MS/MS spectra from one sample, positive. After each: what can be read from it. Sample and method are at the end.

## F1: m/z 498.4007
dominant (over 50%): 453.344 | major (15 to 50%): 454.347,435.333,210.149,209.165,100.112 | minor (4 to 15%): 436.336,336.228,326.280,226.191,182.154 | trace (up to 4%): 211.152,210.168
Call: Fragments with one fitting formula: 100.112 C6H14N+. Elutes at 4.5 min.

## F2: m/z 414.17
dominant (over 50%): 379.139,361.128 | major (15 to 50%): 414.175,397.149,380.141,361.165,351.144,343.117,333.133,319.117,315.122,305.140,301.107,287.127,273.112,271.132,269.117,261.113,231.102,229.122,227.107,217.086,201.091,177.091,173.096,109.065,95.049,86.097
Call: Likely metal adduct ion. Confidence 0.61. Elutes at 4.5 min.

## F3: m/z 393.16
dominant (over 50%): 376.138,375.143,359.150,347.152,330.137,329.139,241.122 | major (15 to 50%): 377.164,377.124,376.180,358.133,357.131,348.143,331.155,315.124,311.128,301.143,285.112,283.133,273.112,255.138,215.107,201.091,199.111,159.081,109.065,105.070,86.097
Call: Likely metal adduct ion. Confidence 0.64. Elutes at 4.5 min.

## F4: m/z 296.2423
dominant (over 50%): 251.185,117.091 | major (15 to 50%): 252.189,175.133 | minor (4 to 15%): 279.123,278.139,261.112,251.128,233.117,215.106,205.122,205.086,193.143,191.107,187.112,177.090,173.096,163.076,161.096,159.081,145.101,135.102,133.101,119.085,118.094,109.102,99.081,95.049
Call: Fragments with one fitting formula: 135.102 C6H15O3+, 109.102 C8H13+. Elutes at 4.5 min.

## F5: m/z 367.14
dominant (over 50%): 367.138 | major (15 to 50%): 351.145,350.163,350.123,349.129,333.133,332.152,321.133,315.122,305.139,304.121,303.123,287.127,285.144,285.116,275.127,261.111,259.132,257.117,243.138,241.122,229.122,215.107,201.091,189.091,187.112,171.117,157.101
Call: Likely metal adduct ion. Confidence 0.66. Elutes at 4.5 min.

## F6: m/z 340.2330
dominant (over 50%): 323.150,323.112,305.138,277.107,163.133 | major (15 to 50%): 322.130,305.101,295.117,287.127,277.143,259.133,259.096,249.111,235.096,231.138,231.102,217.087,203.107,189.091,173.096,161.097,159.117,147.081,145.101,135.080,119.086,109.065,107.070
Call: Fragments with one fitting formula: 163.133 C8H19O3+, 119.086 C9H11+, 107.070 C4H11O3+. Elutes at 4.5 min.

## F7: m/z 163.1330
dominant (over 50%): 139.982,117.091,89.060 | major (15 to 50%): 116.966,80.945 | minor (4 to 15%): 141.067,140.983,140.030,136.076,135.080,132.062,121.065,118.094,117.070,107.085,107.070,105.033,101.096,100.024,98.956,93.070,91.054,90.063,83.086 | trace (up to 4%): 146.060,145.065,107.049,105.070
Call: Fragments with one fitting formula: 107.070 C4H11O3+, 89.060 C4H9O2+. Often a marker: 89.060 (polyethylene glycol unit); isomers are possible. Elutes at 4.5 min.

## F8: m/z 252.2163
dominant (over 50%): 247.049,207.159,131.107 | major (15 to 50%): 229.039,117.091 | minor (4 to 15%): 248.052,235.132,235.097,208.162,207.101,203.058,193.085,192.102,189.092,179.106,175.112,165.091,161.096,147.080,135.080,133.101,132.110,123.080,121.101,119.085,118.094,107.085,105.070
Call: Unassigned. Elutes at 4.5 min.

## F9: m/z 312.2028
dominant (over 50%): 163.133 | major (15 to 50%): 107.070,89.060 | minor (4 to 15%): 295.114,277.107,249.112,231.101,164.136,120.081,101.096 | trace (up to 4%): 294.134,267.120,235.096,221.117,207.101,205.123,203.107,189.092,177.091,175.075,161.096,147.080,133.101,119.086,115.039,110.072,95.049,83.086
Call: Fragments with one fitting formula: 163.133 C8H19O3+, 120.081 C8H10N+, 107.070 C4H11O3+, 89.060 C4H9O2+. Often a marker: 89.060 (polyethylene glycol unit); isomers are possible. Elutes at 4.5 min.

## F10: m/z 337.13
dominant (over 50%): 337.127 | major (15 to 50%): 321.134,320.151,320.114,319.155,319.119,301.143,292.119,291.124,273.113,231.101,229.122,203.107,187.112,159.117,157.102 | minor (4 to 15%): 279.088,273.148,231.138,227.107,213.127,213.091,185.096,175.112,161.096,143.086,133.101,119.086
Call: Reads as calcium adduct ion (CaC14H23N3O4+). Confidence 0.70. Elutes at 4.6 min.

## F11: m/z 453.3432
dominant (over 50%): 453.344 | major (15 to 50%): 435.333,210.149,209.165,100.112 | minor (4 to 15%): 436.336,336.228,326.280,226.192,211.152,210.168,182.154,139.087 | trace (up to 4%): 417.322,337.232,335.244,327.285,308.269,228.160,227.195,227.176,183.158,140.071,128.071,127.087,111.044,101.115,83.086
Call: Fragments with one fitting formula: 100.112 C6H14N+, 83.086 C6H11+. Elutes at 4.6 min.

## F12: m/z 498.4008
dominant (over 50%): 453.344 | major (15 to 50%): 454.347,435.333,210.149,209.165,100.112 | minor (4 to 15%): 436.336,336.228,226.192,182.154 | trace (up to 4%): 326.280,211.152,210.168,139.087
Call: Fragments with one fitting formula: 100.112 C6H14N+. Elutes at 4.6 min.

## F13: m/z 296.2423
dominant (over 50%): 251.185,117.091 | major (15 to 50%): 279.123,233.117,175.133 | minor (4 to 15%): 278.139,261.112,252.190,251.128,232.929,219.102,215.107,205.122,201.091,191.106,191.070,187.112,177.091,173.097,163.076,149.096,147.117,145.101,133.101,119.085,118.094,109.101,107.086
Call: Fragments with one fitting formula: 109.101 C8H13+, 107.086 C8H11+. Elutes at 4.6 min.

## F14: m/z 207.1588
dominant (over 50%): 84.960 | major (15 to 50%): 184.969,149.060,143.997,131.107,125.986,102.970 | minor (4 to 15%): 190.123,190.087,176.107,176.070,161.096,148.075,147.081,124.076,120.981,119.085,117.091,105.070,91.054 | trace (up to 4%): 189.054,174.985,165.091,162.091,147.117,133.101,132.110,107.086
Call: Unknown. Elutes at 4.6 min.

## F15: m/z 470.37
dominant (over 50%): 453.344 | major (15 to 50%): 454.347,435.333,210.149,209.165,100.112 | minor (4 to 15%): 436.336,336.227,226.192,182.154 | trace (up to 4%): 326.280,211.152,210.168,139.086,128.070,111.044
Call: Fragments with one fitting formula: 100.112 C6H14N+. Elutes at 4.6 min.

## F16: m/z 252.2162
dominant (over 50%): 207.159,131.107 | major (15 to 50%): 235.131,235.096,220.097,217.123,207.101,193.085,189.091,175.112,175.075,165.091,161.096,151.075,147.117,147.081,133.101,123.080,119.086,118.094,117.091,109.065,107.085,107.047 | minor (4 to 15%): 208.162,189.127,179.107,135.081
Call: Not annotated. Elutes at 4.6 min.

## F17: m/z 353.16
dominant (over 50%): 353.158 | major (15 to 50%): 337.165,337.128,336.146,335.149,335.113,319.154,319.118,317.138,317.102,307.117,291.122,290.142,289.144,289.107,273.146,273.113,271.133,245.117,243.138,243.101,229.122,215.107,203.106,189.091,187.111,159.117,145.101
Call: Reads as calcium adduct ion (CaC12H29N2O7+). Confidence 0.67. Elutes at 4.6 min.

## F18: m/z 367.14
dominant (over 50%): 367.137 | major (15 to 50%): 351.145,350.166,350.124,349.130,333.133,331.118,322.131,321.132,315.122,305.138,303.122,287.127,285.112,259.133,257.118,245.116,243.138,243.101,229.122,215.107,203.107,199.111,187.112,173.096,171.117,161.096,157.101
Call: Likely metal adduct ion. Confidence 0.66. Elutes at 4.7 min.

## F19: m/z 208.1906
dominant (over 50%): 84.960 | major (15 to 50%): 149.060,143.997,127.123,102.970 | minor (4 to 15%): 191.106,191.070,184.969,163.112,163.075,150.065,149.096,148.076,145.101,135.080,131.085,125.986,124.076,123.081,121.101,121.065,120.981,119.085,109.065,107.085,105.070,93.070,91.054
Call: Likely inorganic or metal-containing ion. This scan alone may not settle the call. Confidence 0.78. Elutes at 4.7 min.

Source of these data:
Source given for the study: environmental samples
Instrument: Q Exactive
Preparation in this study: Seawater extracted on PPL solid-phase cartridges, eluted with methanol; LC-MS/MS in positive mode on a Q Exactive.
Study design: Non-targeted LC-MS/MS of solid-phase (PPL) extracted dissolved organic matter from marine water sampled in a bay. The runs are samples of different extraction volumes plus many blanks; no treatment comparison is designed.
Extract: PPL solid-phase extraction
Material: seawater dissolved organic matter
Method: positive mode
Study: Marine DOM Hawaii K-Bay Survey
Keywords: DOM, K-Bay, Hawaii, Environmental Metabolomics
